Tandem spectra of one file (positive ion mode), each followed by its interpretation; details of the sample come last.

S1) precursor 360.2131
86.0955, 100 "C5H12N+"
185.1649, 39 "C10H21N2O+ loss of C6H9NO5"
148.0604, 23 "C5H10NO4+"
130.0504, 19 "C5H8NO3+"
175.1179, 17
84.0792, 17
247.1188, 16 "C11H19O6+ loss of C5H11N3"
86.0591, 12 "C4H8NO+"
112.0843, 12
110.0711, 11 "C5H8N3+"
245.1352, 11
283.1299, 11 "C13H19N2O5+ loss of C3H11NO"
181.0992, 10
183.1089, 9
183.1472, 8
188.0897, 8
122.0582, 8
150.0892, 8
227.1394, 8 "C11H19N2O3+ loss of C5H11NO3"
229.1145, 8
189.0853, 8
116.0690, 8
155.1593, 8
132.0782, 8
156.0786, 7
84.0427, 7
171.0734, 7
193.0965, 7 "C10H13N2O2+ loss of C6H17NO4"
Annotation: Ion C16H30N3O6+, likely [M+H]+ of C16H29N3O6; structure open. Confidence 0.70. RT 1.5 min.
Structure candidates for C16H29N3O6 [M+H]+, most likely first: 0.12 Ile-Val-Glu, CCC(C)C(N)C(=O)NC(C(=O)NC(CCC(=O)O)C(=O)O)C(C)C; 0.11 Leu-Val-Glu, CC(C)CC(N)C(=O)NC(C(=O)NC(CCC(=O)O)C(=O)O)C(C)C; 0.07 Val-Ile-Glu, CCC(C)C(NC(=O)C(N)C(C)C)C(=O)NC(CCC(=O)O)C(=O)O; 0.07 Val-Leu-Glu, CC(C)CC(NC(=O)C(N)C(C)C)C(=O)NC(CCC(=O)O)C(=O)O; 0.04 CCCC(NC(=O)C(N)CC(C)C)C(=O)NC(CCC(=O)O)C(=O)O (in silico); 0.59 not listed

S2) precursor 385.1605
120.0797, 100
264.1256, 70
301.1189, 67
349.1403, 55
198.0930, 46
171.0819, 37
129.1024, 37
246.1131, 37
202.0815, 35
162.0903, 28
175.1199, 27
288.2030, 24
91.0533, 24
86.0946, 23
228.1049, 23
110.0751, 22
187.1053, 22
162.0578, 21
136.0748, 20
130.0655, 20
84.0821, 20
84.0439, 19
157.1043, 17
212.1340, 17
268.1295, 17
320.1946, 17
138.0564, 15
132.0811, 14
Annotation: Tentative composition C17H25N2O8+. A better scan would help confirm this. RT 1.5 min.

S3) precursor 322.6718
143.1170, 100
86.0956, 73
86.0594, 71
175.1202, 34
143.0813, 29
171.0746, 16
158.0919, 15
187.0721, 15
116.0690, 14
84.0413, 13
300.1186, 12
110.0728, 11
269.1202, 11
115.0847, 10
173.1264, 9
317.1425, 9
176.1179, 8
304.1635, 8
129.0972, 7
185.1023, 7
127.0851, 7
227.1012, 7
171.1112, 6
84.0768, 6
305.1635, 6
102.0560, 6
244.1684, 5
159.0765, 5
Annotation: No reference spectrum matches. No formula scored well. Fragments with one fitting formula: 86.0956 C5H12N+, 86.0594 C4H8NO+. Possible markers: 86.0956 (leucine or isoleucine immonium). RT 1.5 min.

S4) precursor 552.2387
468.1973, 100 "C21H30N3O9+ loss of CH8O4"
293.1503, 81 "C15H21N2O4+"
310.1290, 58 "C15H20NO6+"
230.1397, 58 "C11H20NO4+"
498.2063, 51 "C22H32N3O10+ loss of 3 H2O"
321.1472, 47
355.1123, 44
292.1152, 30
196.1285, 25 "C6H18N3O4+"
84.0430, 22
148.0611, 22 "C5H10NO4+"
323.1569, 21
194.1221, 21
212.1272, 21 "C11H18NO3+"
333.1402, 21 "C11H25O11+"
180.0640, 19
246.0950, 18
294.1496, 18 "C19H20NO2+"
350.1268, 18
164.1055, 16
516.2206, 16 "C22H34N3O11+ loss of 2 H2O"
86.0586, 16
248.1471, 15
295.1649, 15 "C15H23N2O4+"
155.0831, 15
235.0802, 14 "C9H15O7+"
311.1382, 14 "C15H21NO6+•"
156.0758, 13 "C6H10N3O2+"
Annotation: Ion C22H38N3O13+, likely [M+H]+ of C22H37N3O13; structure open. A better scan would help confirm this. Confidence 0.72. RT 1.3 min.

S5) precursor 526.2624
110.0705, 100 "C5H8N3+"
227.1132, 80
526.2585, 17 "C22H36N7O8+ (precursor)"
86.0963, 17 "C5H12N+"
293.1505, 15 "C15H21N2O4+"
409.2196, 14 "C18H29N6O5+ loss of C4H7NO3"
230.1386, 14
187.1096, 12 "C11H13N3+•"
209.1038, 12 "C9H13N4O2+"
440.2015, 10
111.0736, 8
136.0741, 8
164.1077, 8 "C10H14NO+"
327.1203, 7 "C14H19N2O7+ loss of C8H17N5O"
217.1171, 7
228.1168, 7
166.0616, 6 "C7H8N3O2+"
437.2102, 6
321.1441, 6 "C16H21N2O5+"
84.0439, 6 "C4H6NO+"
441.2094, 6 "C18H29N6O7+ loss of C4H7NO"
323.1592, 6 "C16H23N2O5+"
180.0683, 6
155.0788, 5
183.0768, 5 "C8H11N2O3+"
187.0709, 5 "C7H11N2O4+"
215.1369, 5
438.2176, 5
Annotation: [M+H]+ of C22H35N7O8; a weak lead is CC(C)CC(NC(=O)CNC(=O)C(N)CCC(=O)O)C(=O)NC(Cc1cnc[nH]1)C(=O)NC(C)C(=O)O or something close to it. Class: Polypeptides. Confidence 0.51. RT 1.5 min.
Structure candidates for C22H35N7O8 [M+H]+, most likely first: 0.13 CC(C)CC(NC(=O)CNC(=O)C(N)CCC(=O)O)C(=O)NC(Cc1cnc[nH]1)C(=O)NC(C)C(=O)O; 0.87 not listed

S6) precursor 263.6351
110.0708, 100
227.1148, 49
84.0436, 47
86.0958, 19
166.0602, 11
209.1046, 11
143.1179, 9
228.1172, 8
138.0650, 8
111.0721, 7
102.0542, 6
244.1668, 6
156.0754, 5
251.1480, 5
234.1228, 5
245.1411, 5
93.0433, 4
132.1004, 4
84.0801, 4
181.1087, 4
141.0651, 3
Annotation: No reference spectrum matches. No formula scored well. RT 1.5 min.

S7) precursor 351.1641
267.1334, 100 "C13H19N2O4+ loss of CH5N2NaO"
221.1294, 73 "C12H17N2O2+ loss of C2H7N2NaO3"
120.0801, 54 "C8H10N+"
108.0433, 41 "C4H4N4+•"
130.0498, 33 "C5H8NO3+"
268.1392, 28
86.0966, 25 "C5H12N+"
177.1020, 21 "C10H13N2O+ loss of C4H11N2NaO4"
156.0665, 20 "C8H9N2Na+•"
84.0431, 17
143.1188, 15 "C7H15N2O+"
132.1029, 14
251.1412, 13
222.1304, 12
297.1414, 12 "C12H22N2NaO5+ loss of C2H2N2"
110.0699, 11
140.0704, 11 "C7H10NO2+"
154.0494, 10 "C7H8NO3+ loss of C7H16N3NaO2"
315.1591, 10
85.0384, 10
81.0320, 9
174.0763, 9 "C7H12NO4+ loss of C7H12N3NaO"
147.0767, 8 "C5H11N2O3+"
97.0275, 8 "C5H5O2+"
138.0546, 8 "C7H8NO2+"
199.1036, 7 "C4H15N4O5+ loss of C10H9Na"
265.0504, 6
136.0372, 6 "C5H7NNaO2+"
Annotation: Ion C14H24N4NaO5+, likely [M+Na]+ of C14H24N4O5; structure open. Another ion of the same compound would help confirm this. Confidence 0.73. RT 1.4 min.

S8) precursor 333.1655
86.0965, 100 "C5H12N+"
122.0591, 55 "C7H8NO+"
110.0697, 39
84.0796, 30
129.1030, 27 "C6H13N2O+"
221.1314, 25
187.1436, 22 "C9H19N2O2+ loss of C5H6O5"
156.0668, 21
84.0447, 20 "C4H6NO+"
231.1252, 17
200.1099, 15
267.1320, 14
215.1380, 14 "C10H19N2O3+ loss of C4H6O4"
143.1210, 13
142.1244, 12
132.1016, 12 "C6H14NO2+"
197.1076, 12 "C13H13N2+ loss of CH12O7"
228.1212, 12
97.0285, 11 "C5H5O2+"
129.0711, 11
126.0557, 11 "C6H8NO2+"
121.0835, 11
85.0873, 11
165.1034, 10
199.1130, 10
118.0882, 10
268.1720, 10
202.0870, 10 "C12H12NO2+ loss of C2H13NO5"
Annotation: Tentative composition C14H25N2O7+. Another ion of the same compound would help confirm this. Confidence 0.63. RT 1.3 min.

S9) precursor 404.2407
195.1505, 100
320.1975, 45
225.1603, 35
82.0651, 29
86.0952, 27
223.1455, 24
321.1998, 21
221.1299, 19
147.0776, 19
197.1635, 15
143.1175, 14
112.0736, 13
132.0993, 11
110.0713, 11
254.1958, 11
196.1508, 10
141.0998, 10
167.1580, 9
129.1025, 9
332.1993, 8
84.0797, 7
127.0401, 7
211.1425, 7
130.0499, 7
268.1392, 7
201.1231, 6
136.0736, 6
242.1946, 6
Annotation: The ion is C18H34N3O7+. A better scan would help confirm this. RT 1.3 min.

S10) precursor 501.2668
157.1332, 100 "C8H17N2O+"
203.1027, 96
216.1237, 47
279.1329, 47 "C14H19N2O4+"
283.0945, 39
241.0803, 36
185.1273, 36
187.1102, 34 "C11H13N3+•"
86.0960, 28 "C5H12N+"
150.0927, 25
309.1460, 23 "C15H21N2O5+ loss of C6H16N4O3"
300.1209, 23 "C14H20O7+•"
116.0699, 19 "C5H10NO2+"
317.1440, 19 "C12H21N4O6+ loss of C9H16N2O2"
225.1242, 19 "C11H17N2O3+"
227.1006, 19
207.1132, 18 "C11H15N2O2+"
322.1365, 18 "C10H20N5O7+ loss of C11H17NO"
307.1263, 17
281.1473, 16
299.1727, 15
198.1145, 15 "C13H14N2+•"
451.2250, 15
211.1060, 13
247.1037, 13 "C8H15N4O5+"
180.1023, 13 "C10H14NO2+"
355.1507, 13 "C16H23N2O7+ loss of C5H14N4O"
87.0555, 12 "C3H7N2O+"
Annotation: Ion C21H37N6O8+, likely [M+H]+ of C21H36N6O8; structure open. Confidence 0.85. RT 1.5 min.

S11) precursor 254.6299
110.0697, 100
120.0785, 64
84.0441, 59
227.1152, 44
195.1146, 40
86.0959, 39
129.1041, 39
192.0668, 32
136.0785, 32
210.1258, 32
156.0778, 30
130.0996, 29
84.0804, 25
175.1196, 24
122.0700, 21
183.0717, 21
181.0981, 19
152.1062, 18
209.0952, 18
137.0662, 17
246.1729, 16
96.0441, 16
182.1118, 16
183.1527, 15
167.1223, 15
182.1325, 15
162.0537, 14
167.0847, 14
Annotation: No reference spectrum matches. No formula scored well. RT 1.5 min.

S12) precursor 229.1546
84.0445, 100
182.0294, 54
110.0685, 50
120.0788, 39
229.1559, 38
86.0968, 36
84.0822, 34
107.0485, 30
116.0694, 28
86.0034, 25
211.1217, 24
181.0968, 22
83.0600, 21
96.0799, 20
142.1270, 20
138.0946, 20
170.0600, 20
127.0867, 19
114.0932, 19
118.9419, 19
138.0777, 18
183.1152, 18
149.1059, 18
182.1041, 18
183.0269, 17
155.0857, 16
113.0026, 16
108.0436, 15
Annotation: Tentative composition C11H21N2O3+. A better scan would help confirm this. RT 1.3 min.

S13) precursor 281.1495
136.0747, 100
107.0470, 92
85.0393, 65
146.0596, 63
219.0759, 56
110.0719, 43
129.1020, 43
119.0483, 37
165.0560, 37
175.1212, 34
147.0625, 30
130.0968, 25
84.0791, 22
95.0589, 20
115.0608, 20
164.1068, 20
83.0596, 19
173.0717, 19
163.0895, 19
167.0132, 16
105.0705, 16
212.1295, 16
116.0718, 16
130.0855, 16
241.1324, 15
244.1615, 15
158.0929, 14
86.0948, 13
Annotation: Tentative composition C14H21N2O4+. RT 1.4 min.

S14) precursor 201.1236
86.0958, 100 "C5H12N+ loss of C4H5NO3"
128.9522, 28
128.1075, 22 "C7H14NO+ loss of C2H3NO2"
156.1026, 18 "C8H14NO2+ loss of CH3NO"
136.9278, 17
85.0399, 17 "C3H5N2O+ loss of C6H12O2"
112.0870, 16
84.0792, 16
110.0961, 15 "C7H12N+ loss of C2H5NO3"
158.9730, 15
173.1348, 13
153.0986, 12
135.9459, 12
93.0436, 11
171.0756, 11 "C7H11N2O3+ loss of C2H6"
115.9819, 10
98.0230, 10 "C4H4NO2+ loss of C5H13NO"
96.0779, 9
97.9675, 9
117.0731, 9
182.0265, 9
199.1052, 9
122.9455, 9
124.0733, 9
154.1075, 9
164.0221, 9
108.0531, 8
128.9886, 8
Annotation: Tentative composition C9H17N2O3+. Confidence 0.80. RT 1.4 min.
Structure candidates for C9H16N2O3 [M+H]+, most likely first: 0.08 CC(C)CC1N=C(O)C(CO)N=C1O; 0.04 CC(C)CC1(C(N)=O)CC(C(=O)O)N1 (in silico); 0.88 not listed

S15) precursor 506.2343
279.1349, 100 "C14H19N2O4+"
216.1234, 77 "C10H18NO4+"
307.1268, 44
225.1250, 38 "C14H15N3+•"
309.1428, 37 "C15H21N2O5+ loss of C6H15NO6"
150.0912, 31 "C9H12NO+"
422.1865, 27
180.0636, 25
182.1163, 25
308.1335, 24 "C12H22NO8+ loss of C9H14N2O3"
180.1013, 22 "C10H14NO2+"
234.1345, 20 "C10H20NO5+"
198.1116, 19 "C10H16NO3+"
355.1521, 19
227.1015, 18 "C10H15N2O4+"
247.1040, 18
337.1389, 17
171.0764, 17 "C7H11N2O3+"
327.1566, 16 "C15H23N2O6+ loss of C6H13NO5"
229.1302, 16
281.1444, 16
102.0547, 15 "C4H8NO2+"
452.2040, 14 "C21H30N3O8+ loss of 3 H2O"
201.1241, 14 "C9H17N2O3+"
226.1285, 14
210.0768, 13 "C10H12NO4+"
230.1447, 12
280.1342, 12 "C18H18NO2+"
Annotation: Ion C21H36N3O11+, likely [M+H]+ of C21H35N3O11; structure open. Confidence 0.73. RT 1.4 min.
Structure candidates for C21H35N3O11 [M+H]+, most likely first: 0.13 CC(C)C(NCC(=O)C(O)C(O)C(O)CO)C(=O)NC(CCC(=O)O)C(=O)N1CCCC1C(=O)O (in silico); 0.87 not listed

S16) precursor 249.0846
86.0957, 100 "C5H12N+ loss of C5H2NNaO4"
110.0706, 27
141.1018, 27 "C7H13N2O+ loss of C3HNaO3"
113.1055, 26
88.0378, 24
116.0707, 21 "C5H10NO2+ loss of C5H4NNaO2"
110.0220, 17 "C3H5NNaO2+ loss of C7H9NO2"
132.1025, 16
84.0782, 16
178.1371, 12
87.0984, 10
93.0438, 8 "C5H5N2+ loss of C5H9NaO4"
201.1233, 7
104.0544, 7
138.0900, 6
139.0475, 6 "C4H8N2NaO2+ loss of C6H6O2"
96.0790, 6 "C4H11NNa+ loss of C6H3NO4"
86.0347, 6
156.0997, 5
127.0869, 5 "C6H11N2O+ loss of C4H3NaO3"
95.0590, 5
138.0681, 5
189.1215, 5
156.0715, 4
81.0716, 4
124.0736, 4 "C5H11NNaO+ loss of C5H3NO3"
111.0559, 4 "C5H7N2O+ loss of C5H7NaO3"
166.0893, 4
Annotation: Ion C10H14N2NaO4+, likely [M+Na]+ of C10H14N2O4; structure open. A better scan would help confirm this. Confidence 0.73. RT 1.4 min.
Structure candidates for C10H14N2O4 [M+Na]+, most likely first: 0.28 Carbidopa, CC(Cc1ccc(O)c(O)c1)(NN)C(=O)O; 0.08 Porphobilinogen, NCc1[nH]cc(CCC(=O)O)c1CC(=O)O; 0.64 not listed

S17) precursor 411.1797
216.1241, 100 "C10H18NO4+ loss of C6H13NO4S"
150.0912, 87 "C9H12NO+"
327.1384, 67 "C15H23N2O4S+ loss of CH8O4"
180.1004, 45
375.1554, 45
198.1155, 42 "C13H14N2+•"
84.0803, 40 "C5H10N+"
228.0682, 36
86.0951, 33
357.1411, 31
150.0580, 28 "C5H12NO2S+"
249.1268, 28 "C10H21N2O3S+ loss of C6H10O5"
96.0441, 24 "C5H6NO+"
338.1675, 24
329.1498, 23
392.1015, 22
217.1231, 21 "C14H17O2+ loss of C2H14N2O6S"
187.1071, 21 "C8H15N2O3+"
129.1015, 21 "C6H13N2O+"
358.1487, 20
182.1249, 20
144.0673, 18 "C9H8N2+•"
162.0932, 17
294.1476, 16
328.1440, 16
138.0530, 15
200.0361, 15
244.1002, 15 "C11H18NO3S+ loss of C5H13NO5"
Annotation: Ion C16H31N2O8S+, likely [M+H]+ of C16H30N2O8S; structure open. A better scan would help confirm this. Confidence 0.82. RT 1.3 min.
Structure candidates for C16H30N2O8S [M+H]+, most likely first: 0.08 CSCCC(NC(=O)C(NCC(=O)C(O)C(O)C(O)CO)C(C)C)C(=O)O (in silico); 0.03 CSCCC(NC(=O)C(NCC1(O)OCC(O)C(O)C1O)C(C)C)C(=O)O (in silico); 0.89 not listed

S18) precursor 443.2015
280.1169, 100 "C14H18NO5+ loss of C6H13NO4"
405.1653, 47
357.1429, 39 "C19H21N2O5+ loss of CH10O4"
216.1238, 34 "C10H18NO4+"
359.1599, 33 "C19H23N2O5+ loss of CH8O4"
150.0903, 21
281.1197, 20
136.0767, 16
262.1078, 15 "C14H16NO4+ loss of C6H15NO5"
198.1128, 14 "C10H16NO3+"
114.0559, 13 "C5H8NO2+"
407.1782, 12
147.0417, 11
406.1711, 11
107.0480, 10
358.1478, 10
116.0699, 9 "C5H10NO2+"
423.1768, 9
279.1321, 9
214.0858, 8 "C13H12NO2+"
242.1025, 8 "C11H16NO5+"
260.0924, 7
182.1173, 7 "C10H16NO2+"
360.1665, 7 "C16H26NO8+ loss of C4H5NO"
180.0999, 6
244.0968, 6
138.0559, 6 "C7H8NO2+"
96.0441, 6 "C5H6NO+"
Annotation: Ion C20H31N2O9+, likely [M+H]+ of C20H30N2O9; structure open. Confidence 0.71. RT 1.5 min.
Structure candidates for C20H30N2O9 [M+H]+, most likely first: 0.06 CC(C)C(NC(=O)C(Cc1ccc(O)cc1)NCC(=O)C(O)C(O)C(O)CO)C(=O)O (in silico); 0.05 CC(C)C(NC(=O)C(Cc1ccc(O)cc1)NCC1(O)OC(CO)C(O)C1O)C(=O)O (in silico); 0.89 not listed

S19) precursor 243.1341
225.1600, 100
141.1018, 84 "C7H13N2O+ loss of C4H6O3"
86.0957, 82 "C5H12N+ loss of C6H7NO4"
113.1072, 74 "C6H13N2+ loss of C5H6O4"
84.0801, 48 "C5H10N+ loss of C6H9NO4"
197.1638, 48
84.0447, 34 "C4H6NO+ loss of C7H13NO3"
112.0740, 32
132.1015, 27 "C6H14NO2+ loss of C5H5NO2"
152.1434, 27 "C10H18N+ loss of CHNO4"
113.0364, 24
85.0382, 15
226.1611, 12
170.1050, 12
143.1159, 12
169.0961, 11 "C8H13N2O2+ loss of C3H6O2"
96.0824, 10
114.0413, 10
87.0994, 9
130.0867, 8 "C6H12NO2+ loss of C5H7NO2"
142.1042, 7
218.0376, 6
87.0581, 6
130.0523, 6
197.0969, 6
110.0720, 5
120.0816, 5 "C8H10N+ loss of C3H9NO4"
129.1029, 5 "C6H13N2O+ loss of C5H6O3"
Annotation: Ion C11H19N2O4+, likely [M+H]+ of C11H18N2O4; structure open. Class: Carboxylic acids and derivatives. Confidence 0.88. RT 1.4 min.

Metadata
Organism or sample type: Cutibacterium acnes
Instrument: maXis
This injection: method: polar C18 reverse phase, positive ESI, maXis Q-ToF; extract: methanol; time: 72 h anaerobic incubation; material: bacterial culture; medium: reinforced clostridial medium with bile salts; strain: Propionibacterium acnes HL110PA4
Study: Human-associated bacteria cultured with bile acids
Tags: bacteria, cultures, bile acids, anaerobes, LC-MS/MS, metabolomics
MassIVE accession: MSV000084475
